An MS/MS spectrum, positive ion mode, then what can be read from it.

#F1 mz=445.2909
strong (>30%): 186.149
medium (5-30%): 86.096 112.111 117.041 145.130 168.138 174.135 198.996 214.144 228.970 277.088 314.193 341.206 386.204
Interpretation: Best ion formula, uncertain: C22H41N2O7+. Observed at 370 s.
Peak formulas, by exact mass: m/z 86.096 C5H12N+; m/z 112.111 C7H14N+; m/z 168.138 C10H18NO+; m/z 186.149 C10H20NO2+; m/z 214.144 C11H20NO3+; m/z 314.193 C16H28NO5+ (C6H13NO2 lost); m/z 341.206 C17H29N2O5+ (C5H12O2 lost)
Possible structures for C22H40N2O7 [M+H]+ (probability): Subenniatin A, CC(C)C(O)C(=O)N(C)C(C(=O)OC(C(=O)N(C)C(C(=O)O)C(C)C)C(C)C)C(C)C, p=0.17; CC(C)CC(O)C(=O)NC(C(=O)OC(C(=O)NC(CC(C)C)C(=O)O)C(C)C)C(C)C, p=0.04; CCC(C)C(NC(=O)C(OC(=O)C(NC(=O)C(O)C(C)C)C(C)CC)C(C)C)C(=O)O (in silico), p=0.03; other, p=0.76

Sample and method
Species named by the depositors: Homo sapiens
Mass spectrometer: maXis
Preparation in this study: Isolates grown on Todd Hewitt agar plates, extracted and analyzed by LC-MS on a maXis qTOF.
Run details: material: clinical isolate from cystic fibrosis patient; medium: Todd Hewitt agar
Project: CF Strains Todd Hewitt Agar
Tags: Cystic fibrosis, bacterial isolates
